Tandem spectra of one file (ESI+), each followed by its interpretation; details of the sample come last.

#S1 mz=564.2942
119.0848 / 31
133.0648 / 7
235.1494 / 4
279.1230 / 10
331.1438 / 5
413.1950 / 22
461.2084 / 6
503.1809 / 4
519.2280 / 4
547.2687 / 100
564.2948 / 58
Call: Tentative composition C33H42NO7+. Retention time: 1.4 min.
Peaks: m/z 119.0848 C9H11+ | m/z 133.0648 C9H9O+ | m/z 235.1494 C18H19+ | m/z 279.1230 C15H19O5+ | m/z 413.1950 C24H29O6+ | m/z 547.2687 C33H39O7+ loss of NH3 | m/z 564.2948 C33H42NO7+ (precursor)

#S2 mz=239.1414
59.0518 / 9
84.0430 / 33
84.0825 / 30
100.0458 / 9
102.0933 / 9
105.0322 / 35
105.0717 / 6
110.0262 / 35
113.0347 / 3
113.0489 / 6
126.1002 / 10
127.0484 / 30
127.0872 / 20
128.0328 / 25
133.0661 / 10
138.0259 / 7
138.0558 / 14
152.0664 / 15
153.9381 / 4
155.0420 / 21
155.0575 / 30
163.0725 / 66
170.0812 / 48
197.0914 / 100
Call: Fragments with one fitting formula: 138.0558 C7H8NO2+, 127.0872 C6H11N2O+. Retention time: 1.3 min.

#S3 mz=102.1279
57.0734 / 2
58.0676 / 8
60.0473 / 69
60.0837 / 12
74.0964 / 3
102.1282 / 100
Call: Tentative composition C6H16N+. Retention time: 1.3 min.

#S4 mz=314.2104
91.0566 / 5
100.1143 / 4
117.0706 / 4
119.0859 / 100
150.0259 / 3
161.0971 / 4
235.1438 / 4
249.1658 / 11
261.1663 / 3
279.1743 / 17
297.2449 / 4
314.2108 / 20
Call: Formula candidates: C20H28NO2+ (score 0.65, explains 47%). The first would be C20H27NO2 as [M+H]+. Under C20H28NO2+: fragment formulas: 279.1743 C20H23O+, 161.0971 C11H13O+, 119.0859 C9H11+. Losses from the precursor: H2O + NH3 to 279.1743. Retention time: 1.3 min.

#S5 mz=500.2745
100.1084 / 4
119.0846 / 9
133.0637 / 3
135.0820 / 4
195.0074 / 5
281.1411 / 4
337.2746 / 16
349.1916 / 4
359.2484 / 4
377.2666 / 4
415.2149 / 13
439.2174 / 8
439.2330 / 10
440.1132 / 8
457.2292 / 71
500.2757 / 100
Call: Composition C23H44NNaO7P+; not identified further. This scan alone may not settle the call. Retention time: 1.4 min.

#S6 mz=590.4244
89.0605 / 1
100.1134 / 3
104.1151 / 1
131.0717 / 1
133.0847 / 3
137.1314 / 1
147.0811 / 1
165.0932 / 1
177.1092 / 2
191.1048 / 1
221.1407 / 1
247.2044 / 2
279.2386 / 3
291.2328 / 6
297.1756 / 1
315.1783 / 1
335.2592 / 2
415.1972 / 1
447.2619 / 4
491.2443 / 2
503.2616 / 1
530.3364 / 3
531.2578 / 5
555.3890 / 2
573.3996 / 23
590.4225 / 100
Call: [M+NH4]+ of C31H56O9; best candidate, uncertain: CCCCCCCCCc1ccc(OCCOCCOCCOCCOCCOCCOCCOCCO)cc1. This scan alone may not settle the call. Retention time: 1.4 min.
Structure candidates for C31H56O9 [M+NH4]+, most likely first: CCCCCCCCCc1ccc(OCCOCCOCCOCCOCCOCCOCCOCCO)cc1 (0.53) | CCCCC(CCCC)c1ccc(OCCOCCOCCOCCOCCOCCOCCOCCO)cc1 (0.03) | not listed (0.44)
Peaks: m/z 247.2044 C17H27O+ | m/z 291.2328 C19H31O2+ | m/z 447.2619 C22H39O9+ | m/z 555.3890 C31H55O8+ loss of H2O + NH3 | m/z 573.3996 C31H57O9+ loss of NH3 | m/z 590.4225 C31H60NO9+ (precursor)

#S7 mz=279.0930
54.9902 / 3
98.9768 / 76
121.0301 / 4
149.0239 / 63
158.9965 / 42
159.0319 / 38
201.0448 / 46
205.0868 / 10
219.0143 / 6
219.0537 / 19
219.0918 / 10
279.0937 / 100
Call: Composition C18H16OP+; not identified further. Some main peaks are unassigned, so the spectrum may be mixed. Retention time: 1.3 min.

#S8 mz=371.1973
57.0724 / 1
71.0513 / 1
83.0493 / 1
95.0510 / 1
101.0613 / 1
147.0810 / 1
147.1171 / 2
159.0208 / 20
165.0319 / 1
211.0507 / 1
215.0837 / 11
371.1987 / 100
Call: Reads as metal adduct ion. Retention time: 1.3 min.

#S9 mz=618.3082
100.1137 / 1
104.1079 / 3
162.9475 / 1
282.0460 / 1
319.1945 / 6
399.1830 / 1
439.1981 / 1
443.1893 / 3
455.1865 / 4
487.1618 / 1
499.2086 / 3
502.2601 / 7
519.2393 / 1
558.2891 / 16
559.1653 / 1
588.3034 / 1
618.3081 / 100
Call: Losses from the precursor: C2H4O2 to 558.2891. Fragments with one fitting formula: 104.1079 C5H14NO+. Retention time: 1.3 min.

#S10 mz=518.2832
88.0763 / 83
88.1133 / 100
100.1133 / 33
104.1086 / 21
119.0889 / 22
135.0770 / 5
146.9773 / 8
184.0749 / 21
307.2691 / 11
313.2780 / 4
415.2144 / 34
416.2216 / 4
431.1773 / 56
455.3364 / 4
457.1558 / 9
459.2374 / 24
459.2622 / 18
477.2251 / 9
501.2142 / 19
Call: Fragments with one fitting formula: 100.1133 C6H14N+, 88.0763 C4H10NO+. Retention time: 1.3 min.

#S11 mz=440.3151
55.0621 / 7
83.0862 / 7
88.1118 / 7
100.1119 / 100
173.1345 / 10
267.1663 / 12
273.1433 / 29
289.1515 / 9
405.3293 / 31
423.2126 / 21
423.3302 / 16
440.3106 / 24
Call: Tentative composition C28H42NO3+. This scan alone may not settle the call. Retention time: 1.4 min.

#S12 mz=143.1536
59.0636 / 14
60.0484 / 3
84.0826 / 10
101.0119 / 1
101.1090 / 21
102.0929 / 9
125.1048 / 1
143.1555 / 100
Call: Tentative composition C8H19N2+. This scan alone may not settle the call. Retention time: 1.3 min.

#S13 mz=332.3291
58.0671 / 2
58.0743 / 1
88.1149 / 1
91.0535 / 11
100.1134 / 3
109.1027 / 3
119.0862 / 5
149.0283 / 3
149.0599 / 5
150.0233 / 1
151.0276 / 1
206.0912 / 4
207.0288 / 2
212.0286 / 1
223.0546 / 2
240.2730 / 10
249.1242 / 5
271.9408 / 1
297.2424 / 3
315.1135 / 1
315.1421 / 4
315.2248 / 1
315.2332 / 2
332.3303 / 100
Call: Composition C23H42N+; not identified further. This scan alone may not settle the call. Retention time: 1.4 min.

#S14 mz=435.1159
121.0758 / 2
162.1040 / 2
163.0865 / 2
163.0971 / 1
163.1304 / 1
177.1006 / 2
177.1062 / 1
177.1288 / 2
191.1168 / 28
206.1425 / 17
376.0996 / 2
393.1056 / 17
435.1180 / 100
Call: Likely CCN(CC)c1ccc(N=Nc2c(Cl)cc([N+](=O)[O-])cc2[N+](=O)[O-])c(NC(C)=O)c1 (C18H19ClN6O5, [M+H]+). Retention time: 1.4 min.
Structure candidates for C18H19ClN6O5 [M+H]+, most likely first: CCN(CC)c1ccc(N=Nc2c(Cl)cc([N+](=O)[O-])cc2[N+](=O)[O-])c(NC(C)=O)c1 (0.77) | not listed (0.23)
Peaks: m/z 121.0758 C7H9N2+ | m/z 163.0865 C9H11N2O+ | m/z 177.1288 C12H17O+ | m/z 206.1425 C12H18N2O+• | m/z 393.1056 C16H18ClN6O4+ loss of C2H2O | m/z 435.1180 C18H20ClN6O5+ (precursor)

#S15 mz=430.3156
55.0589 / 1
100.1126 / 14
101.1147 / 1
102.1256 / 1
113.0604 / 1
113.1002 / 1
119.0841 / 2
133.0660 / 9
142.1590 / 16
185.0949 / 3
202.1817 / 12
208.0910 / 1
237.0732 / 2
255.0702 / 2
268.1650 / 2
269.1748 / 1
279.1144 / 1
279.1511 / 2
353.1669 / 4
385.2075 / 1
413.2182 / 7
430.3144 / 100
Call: Formula candidates: C23H44NO6+ (score 0.41, explains 46%). Fragments with one fitting formula: 142.1590 C9H20N+, 113.0604 C6H9O2+, 100.1126 C6H14N+. Retention time: 1.3 min.

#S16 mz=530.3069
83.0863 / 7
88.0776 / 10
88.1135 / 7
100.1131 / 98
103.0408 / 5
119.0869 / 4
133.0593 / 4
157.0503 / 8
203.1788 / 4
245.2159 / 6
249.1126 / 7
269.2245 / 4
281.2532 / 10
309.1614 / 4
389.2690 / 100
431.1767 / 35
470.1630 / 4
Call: Fragments with one fitting formula: 100.1131 C6H14N+, 83.0863 C6H11+. Retention time: 1.3 min.

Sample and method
Organism or sample type: Homo sapiens
Run details: clinical group: scleroderma, low risk of PAH; treatment: peak exercise; method: reversed-phase LC-MS, positive mode, QTOF; material: plasma
Project: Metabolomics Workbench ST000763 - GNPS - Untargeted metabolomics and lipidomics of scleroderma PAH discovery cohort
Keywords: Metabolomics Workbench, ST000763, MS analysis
